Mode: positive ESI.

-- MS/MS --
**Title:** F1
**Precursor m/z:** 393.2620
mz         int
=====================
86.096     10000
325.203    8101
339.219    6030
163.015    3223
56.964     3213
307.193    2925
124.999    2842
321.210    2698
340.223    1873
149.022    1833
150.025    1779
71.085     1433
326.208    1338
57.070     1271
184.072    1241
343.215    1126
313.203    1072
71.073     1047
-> Low-mass fragments fit 86.096 C5H12N+, 71.085 C5H11+, 57.070 C4H9+. Eluted at 13.3 min.

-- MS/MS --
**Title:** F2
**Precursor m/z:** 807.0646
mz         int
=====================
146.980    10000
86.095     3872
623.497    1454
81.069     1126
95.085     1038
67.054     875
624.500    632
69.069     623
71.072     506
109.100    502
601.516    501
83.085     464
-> Low-mass fragments fit 109.100 C8H13+, 95.085 C7H11+, 86.095 C5H12N+, 81.069 C6H9+, 69.069 C5H9+, 67.054 C5H7+. Eluted at 13.3 min.

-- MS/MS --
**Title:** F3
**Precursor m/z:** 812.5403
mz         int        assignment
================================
184.072    10000      C5H15NO4P+
86.096     3660       C5H12N+
185.076    1818
124.999    1182       C2H6O4P+
186.077    1182
502.328    695
163.014    676        C5H8O4P+
104.106    468        C5H14NO+
-> Likely formula C44H78NO10P ([M+H]+, ion C44H79NO10P+). Class: Glycerophospholipids. (p = 0.70). Eluted at 13.3 min.

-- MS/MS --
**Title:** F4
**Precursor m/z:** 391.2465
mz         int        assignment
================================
149.022    10000      C8H5O3+
57.069     1610       C4H9+
71.085     1364       C5H11+
167.033    614        C8H7O4+
-> Best ion formula, uncertain: C23H35O5+. The call may need more than this one scan. (p = 0.54). Eluted at 13.4 min.

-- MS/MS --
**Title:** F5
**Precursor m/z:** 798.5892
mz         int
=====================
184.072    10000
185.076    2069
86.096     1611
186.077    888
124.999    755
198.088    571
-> Best ion formula, uncertain: C45H83NO8P+. Eluted at 13.4 min.

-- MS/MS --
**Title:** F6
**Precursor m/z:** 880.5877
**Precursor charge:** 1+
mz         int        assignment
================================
283.018    10000
95.085     5474       C7H11+
579.524    4617
57.069     4548       C4H9+
81.069     4526       C6H9+
69.069     3687       C5H9+
83.085     3604       C6H11+
578.521    3181       C33H73NO4P+
67.054     3147       C5H7+
71.085     2991       C5H11+
109.100    2683       C8H13+
97.100     2192       C7H13+
55.054     2113       C4H7+
577.519    1764
121.100    1481       C9H13+
85.100     1429       C6H13+
284.021    1403
220.036    1381       C7H11NO5P+
-> Likely formula C45H86NO13P ([M+H]+, ion C45H87NO13P+). (p = 0.94). Eluted at 13.6 min.
Chance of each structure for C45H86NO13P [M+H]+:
- 30% CCCCCCCCC=CCCCCCCCC(=O)OC(COC(=O)CCCCCCCCCCCCCCC)COP(=O)(O)OCCNCC1(O)OCC(O)C(O)C1O
- 70% other

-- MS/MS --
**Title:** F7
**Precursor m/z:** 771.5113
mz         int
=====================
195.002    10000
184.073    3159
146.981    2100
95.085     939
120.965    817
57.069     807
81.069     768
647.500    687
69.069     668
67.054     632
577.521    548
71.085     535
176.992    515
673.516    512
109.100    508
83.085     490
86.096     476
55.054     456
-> Low-mass fragments fit 109.100 C8H13+, 95.085 C7H11+, 81.069 C6H9+, 71.085 C5H11+, 69.069 C5H9+, 67.054 C5H7+, 57.069 C4H9+. Eluted at 13.6 min.

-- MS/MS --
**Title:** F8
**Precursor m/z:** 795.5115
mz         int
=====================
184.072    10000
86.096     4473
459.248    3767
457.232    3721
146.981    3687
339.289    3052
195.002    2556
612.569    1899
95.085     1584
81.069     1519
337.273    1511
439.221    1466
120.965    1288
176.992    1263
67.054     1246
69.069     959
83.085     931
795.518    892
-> Low-mass fragments fit 95.085 C7H11+, 86.096 C5H12N+, 83.085 C6H11+, 81.069 C6H9+, 69.069 C5H9+, 67.054 C5H7+. Eluted at 13.6 min.

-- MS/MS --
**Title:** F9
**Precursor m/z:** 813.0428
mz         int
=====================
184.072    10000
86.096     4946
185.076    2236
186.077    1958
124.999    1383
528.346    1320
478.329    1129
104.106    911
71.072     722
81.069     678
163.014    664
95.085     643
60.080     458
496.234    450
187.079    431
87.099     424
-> Low-mass fragments fit 104.106 C5H14NO+, 95.085 C7H11+, 86.096 C5H12N+, 81.069 C6H9+. Eluted at 13.7 min.

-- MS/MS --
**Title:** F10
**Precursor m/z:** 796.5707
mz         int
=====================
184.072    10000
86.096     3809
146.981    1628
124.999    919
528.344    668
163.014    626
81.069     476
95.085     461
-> Best ion formula, uncertain: C43H82NNaO8P+. What was isolated is the M+2 isotope of that ion. (p = 0.66). Eluted at 13.8 min.

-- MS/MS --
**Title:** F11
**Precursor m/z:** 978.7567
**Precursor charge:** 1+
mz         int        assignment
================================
95.085     10000      C7H11+
81.069     9072       C6H9+
67.054     8042       C5H7+
277.215    6050       C18H29O2+
93.069     5942       C7H9+
121.100    5342       C9H13+
69.069     4653       C5H9+
79.054     4353       C6H7+
109.100    4170       C8H13+
91.053     3411       C7H7+
71.085     3142       C5H11+
107.085    2976       C8H11+
55.054     2966       C4H7+
295.226    2949       C18H31O3+
119.085    2827       C9H11+
113.095    2749       C7H13O+
83.085     2620       C6H11+
105.069    2472       C8H9+
-> Best ion formula, uncertain: C57H104NO11+. (p = 0.67). Eluted at 13.9 min.

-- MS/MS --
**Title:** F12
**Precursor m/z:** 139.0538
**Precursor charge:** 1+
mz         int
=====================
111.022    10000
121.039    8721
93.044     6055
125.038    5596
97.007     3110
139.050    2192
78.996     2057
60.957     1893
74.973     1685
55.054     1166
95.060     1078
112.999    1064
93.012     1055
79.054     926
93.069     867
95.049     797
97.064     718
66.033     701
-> Precursor loses C2H4 to 111.022, C3H6 to 97.007, C2H6O to 93.012. Eluted at 13.9 min.

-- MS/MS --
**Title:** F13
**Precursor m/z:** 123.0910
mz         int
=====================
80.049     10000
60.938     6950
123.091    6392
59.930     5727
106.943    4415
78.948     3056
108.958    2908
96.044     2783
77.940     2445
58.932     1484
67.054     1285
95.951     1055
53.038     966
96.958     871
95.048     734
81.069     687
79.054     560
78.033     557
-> Best ion formula, uncertain: C7H11N2+. The call may need more than this one scan. Eluted at 13.9 min.

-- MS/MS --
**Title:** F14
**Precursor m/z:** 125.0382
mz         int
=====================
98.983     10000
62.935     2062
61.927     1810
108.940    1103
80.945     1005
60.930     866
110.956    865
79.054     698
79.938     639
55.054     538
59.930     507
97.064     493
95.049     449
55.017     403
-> Not annotated. Eluted at 14.0 min.

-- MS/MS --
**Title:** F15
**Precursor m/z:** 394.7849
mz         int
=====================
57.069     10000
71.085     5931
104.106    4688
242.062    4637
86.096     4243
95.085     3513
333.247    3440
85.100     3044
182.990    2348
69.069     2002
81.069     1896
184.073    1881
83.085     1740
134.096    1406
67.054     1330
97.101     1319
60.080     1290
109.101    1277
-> Low-mass fragments fit 134.096 C9H12N+, 109.101 C8H13+, 104.106 C5H14NO+, 97.101 C7H13+, 95.085 C7H11+, 86.096 C5H12N+, 85.100 C6H13+, 83.085 C6H11+, 81.069 C6H9+, 71.085 C5H11+, 69.069 C5H9+, 67.054 C5H7+, 60.080 C3H10N+, 57.069 C4H9+. Often a marker: 104.106 (choline); isomers are possible. Eluted at 14.1 min.

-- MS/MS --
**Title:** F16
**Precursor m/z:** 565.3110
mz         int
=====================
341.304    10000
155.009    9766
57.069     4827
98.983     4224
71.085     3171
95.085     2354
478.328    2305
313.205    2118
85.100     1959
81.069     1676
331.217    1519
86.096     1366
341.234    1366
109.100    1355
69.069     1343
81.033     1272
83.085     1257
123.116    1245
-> Low-mass fragments fit 123.116 C9H15+, 109.100 C8H13+, 95.085 C7H11+, 86.096 C5H12N+, 85.100 C6H13+, 83.085 C6H11+, 81.069 C6H9+, 81.033 C5H5O+, 71.085 C5H11+, 69.069 C5H9+, 57.069 C4H9+. Eluted at 14.2 min.

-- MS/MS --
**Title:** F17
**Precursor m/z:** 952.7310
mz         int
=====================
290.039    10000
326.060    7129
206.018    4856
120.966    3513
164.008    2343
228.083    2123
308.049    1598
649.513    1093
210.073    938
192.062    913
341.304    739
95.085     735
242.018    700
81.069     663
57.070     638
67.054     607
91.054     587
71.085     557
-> Low-mass fragments fit 95.085 C7H11+, 91.054 C7H7+, 81.069 C6H9+, 71.085 C5H11+, 67.054 C5H7+, 57.070 C4H9+. Eluted at 14.2 min.

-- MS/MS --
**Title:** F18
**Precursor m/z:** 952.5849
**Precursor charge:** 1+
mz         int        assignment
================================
290.038    10000      C8H14NNaO7P+
326.060    7471       C8H18NNaO9P+
206.018    5254       C4H10NNaO5P+
120.965    3589
164.007    2673       C2H8NNaO4P+
291.042    2233
228.082    1915       C8H15NNaO5+
308.049    1658       C8H16NNaO8P+
327.063    1492
650.516    1365       C35H72NO9+
192.062    886        C8H11NNaO3+
242.017    870        C7H10NNaO5P+
95.085     730        C7H11+
210.073    714        C8H13NNaO4+
272.027    488        C8H12NNaO6P+
67.054     473        C5H7+
57.070     469        C4H9+
71.085     457        C5H11+
-> [M+Na]+ of C49H88NO13P; a weak lead is CCCCCC=CCC=CCC=CCC=CCCCC(=O)OC(COC(=O)CCCCCCCCCCCCCCCCC)COP(=O)(O)OCCNCC1(O)OCC(O)C(O)C1O or something close to it. Class: Glycerophospholipids. (p = 0.52). Eluted at 14.2 min.
Chance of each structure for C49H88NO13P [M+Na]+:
- 36% CCCCCC=CCC=CCC=CCC=CCCCC(=O)OC(COC(=O)CCCCCCCCCCCCCCCCC)COP(=O)(O)OCCNCC1(O)OCC(O)C(O)C1O
- 3% CCCCCC=CCC=CCC=CCC=CCCCCCC(=O)OC(COC(=O)CCCCCCCCCCCCCCC)COP(=O)(O)OCCNCC1(O)OCC(O)C(O)C1O
- 61% other

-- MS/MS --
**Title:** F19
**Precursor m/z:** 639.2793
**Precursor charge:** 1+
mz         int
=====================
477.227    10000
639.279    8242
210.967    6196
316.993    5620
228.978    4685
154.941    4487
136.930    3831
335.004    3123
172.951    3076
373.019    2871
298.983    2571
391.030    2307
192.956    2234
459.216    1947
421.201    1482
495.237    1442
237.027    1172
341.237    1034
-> Precursor loses C6H10O5 to 477.227, C6H12O6 to 459.216. Eluted at 14.2 min.

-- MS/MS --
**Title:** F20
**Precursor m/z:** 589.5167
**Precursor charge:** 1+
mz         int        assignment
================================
81.069     10000      C6H9+
95.085     9819       C7H11+
67.054     8677       C5H7+
57.069     8584       C4H9+
589.516    7554       C38H69O4+ precursor
71.085     6387       C5H11+
109.100    4438       C8H13+
85.100     3630       C6H13+
69.069     3372       C5H9+
83.085     3276       C6H11+
97.100     2773       C7H13+
123.116    2654       C9H15+
93.069     2590       C7H9+
55.054     2559       C4H7+
79.054     2030       C6H7+
137.131    1506       C10H17+
121.100    1415       C9H13+
107.085    1365       C8H11+
-> Likely formula C38H70O5 ([M+H-H2O]+, ion C38H69O4+). (p = 0.86). Eluted at 14.3 min.

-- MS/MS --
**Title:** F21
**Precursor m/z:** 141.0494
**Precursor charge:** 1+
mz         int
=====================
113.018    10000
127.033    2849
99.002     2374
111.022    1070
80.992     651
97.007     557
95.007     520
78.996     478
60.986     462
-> Precursor loses C2H4 to 113.018, C3H6 to 99.002. Eluted at 14.3 min.

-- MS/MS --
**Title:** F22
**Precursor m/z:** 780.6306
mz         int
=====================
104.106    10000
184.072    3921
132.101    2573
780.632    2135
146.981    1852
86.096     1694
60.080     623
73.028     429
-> Low-mass fragments fit 132.101 C6H14NO2+, 104.106 C5H14NO+, 86.096 C5H12N+, 60.080 C3H10N+. Often a marker: 104.106 (choline); isomers are possible. Eluted at 14.3 min.

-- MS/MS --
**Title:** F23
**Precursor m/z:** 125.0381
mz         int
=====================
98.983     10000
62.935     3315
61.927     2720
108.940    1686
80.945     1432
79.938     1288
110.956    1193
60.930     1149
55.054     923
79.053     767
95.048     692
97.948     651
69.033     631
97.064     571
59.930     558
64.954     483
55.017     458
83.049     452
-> No confident match or formula. Eluted at 14.4 min.

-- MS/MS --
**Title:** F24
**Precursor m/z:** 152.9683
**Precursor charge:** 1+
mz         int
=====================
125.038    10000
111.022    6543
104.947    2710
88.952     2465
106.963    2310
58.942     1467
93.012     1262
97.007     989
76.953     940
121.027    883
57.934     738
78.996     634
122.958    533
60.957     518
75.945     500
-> Precursor loses CH2O2 to 106.963, CH2O2 + H2O to 88.952. Eluted at 14.4 min.

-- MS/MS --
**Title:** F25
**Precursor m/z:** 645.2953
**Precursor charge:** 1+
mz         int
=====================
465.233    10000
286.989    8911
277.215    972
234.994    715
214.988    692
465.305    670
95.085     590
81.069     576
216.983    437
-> Low-mass fragments fit 95.085 C7H11+, 81.069 C6H9+. Eluted at 14.4 min.

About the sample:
Instrument: Orbitrap Fusion Lumos
Method: C18 HSS T3, positive mode
Run type: blank
Title: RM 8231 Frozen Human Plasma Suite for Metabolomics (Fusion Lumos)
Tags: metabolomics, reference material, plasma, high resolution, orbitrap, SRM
